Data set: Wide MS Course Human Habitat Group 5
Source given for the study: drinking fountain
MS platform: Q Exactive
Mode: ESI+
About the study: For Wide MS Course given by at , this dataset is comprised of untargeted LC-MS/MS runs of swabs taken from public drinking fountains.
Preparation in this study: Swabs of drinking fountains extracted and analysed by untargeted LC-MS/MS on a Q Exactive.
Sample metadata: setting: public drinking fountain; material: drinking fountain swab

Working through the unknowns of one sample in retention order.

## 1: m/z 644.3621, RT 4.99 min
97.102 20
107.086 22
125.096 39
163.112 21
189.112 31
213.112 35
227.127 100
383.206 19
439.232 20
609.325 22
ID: Losses from the precursor: H2O + NH3 to 609.325. By mass alone: 107.086 C8H11+, 97.102 C7H13+. Ranked ion formulas (unconfirmed): C32H54NO12+ 0.17.

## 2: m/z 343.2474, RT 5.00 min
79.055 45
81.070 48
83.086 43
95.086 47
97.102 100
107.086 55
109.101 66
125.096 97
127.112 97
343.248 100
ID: Tentative composition C19H35O5+.
Peak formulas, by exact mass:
- m/z 79.055 C6H7+
- m/z 81.070 C6H9+
- m/z 83.086 C6H11+
- m/z 95.086 C7H11+
- m/z 97.102 C7H13+
- m/z 107.086 C8H11+
- m/z 109.101 C8H13+
- m/z 127.112 C8H15O+
- m/z 343.248 C19H35O5+ precursor

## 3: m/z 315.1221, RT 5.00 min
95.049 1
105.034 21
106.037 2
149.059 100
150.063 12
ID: Likely Diethylene glycol dibenzoate, O=C(OCCOCCOC(=O)c1ccccc1)c1ccccc1 or a close isomer (C18H18O5, [M+H]+).
Peak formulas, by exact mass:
- m/z 105.034 C7H5O+
- m/z 149.059 C9H9O2+ (loss of C9H10O3)
Structure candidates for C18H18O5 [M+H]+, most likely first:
- Diethylene glycol dibenzoate, O=C(OCCOCCOC(=O)c1ccccc1)c1ccccc1 (42%)
- not listed (58%)

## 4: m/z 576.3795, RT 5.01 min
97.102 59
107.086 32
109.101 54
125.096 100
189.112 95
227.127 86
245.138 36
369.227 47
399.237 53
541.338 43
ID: By mass alone: 109.101 C8H13+, 107.086 C8H11+, 97.102 C7H13+.

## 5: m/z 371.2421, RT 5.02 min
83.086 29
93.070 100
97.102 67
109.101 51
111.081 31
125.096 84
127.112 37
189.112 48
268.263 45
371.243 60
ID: Ion C20H35O6+, likely [M+H]+ of C20H34O6; structure open.
Peak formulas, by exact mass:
- m/z 83.086 C6H11+
- m/z 93.070 C7H9+
- m/z 97.102 C7H13+
- m/z 109.101 C8H13+
- m/z 111.081 C7H11O+
- m/z 127.112 C8H15O+
- m/z 189.112 C9H17O4+ (loss of C11H18O2)
- m/z 371.243 C20H35O6+ precursor

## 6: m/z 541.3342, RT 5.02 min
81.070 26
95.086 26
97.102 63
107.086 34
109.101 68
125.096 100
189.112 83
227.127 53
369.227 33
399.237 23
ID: By mass alone: 109.101 C8H13+, 107.086 C8H11+, 97.102 C7H13+, 95.086 C7H11+, 81.070 C6H9+. Ranked ion formulas (unconfirmed): C29H49O9+ 0.16.

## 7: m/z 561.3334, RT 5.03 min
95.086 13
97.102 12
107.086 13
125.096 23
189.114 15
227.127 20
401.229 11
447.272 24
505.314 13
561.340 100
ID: By mass alone: 107.086 C8H11+, 97.102 C7H13+, 95.086 C7H11+.

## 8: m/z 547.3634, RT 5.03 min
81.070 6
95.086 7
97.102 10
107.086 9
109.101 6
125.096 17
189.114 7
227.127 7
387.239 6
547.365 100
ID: Tentative composition C30H52NaO7+. This spectrum alone may not be enough to confirm it.
Peak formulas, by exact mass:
- m/z 81.070 C6H9+
- m/z 95.086 C7H11+
- m/z 97.102 C7H13+
- m/z 107.086 C8H11+
- m/z 109.101 C8H13+
- m/z 227.127 C12H19O4+
- m/z 387.239 C20H35O7+ (loss of C10H17Na)
- m/z 547.365 C30H52NaO7+ precursor
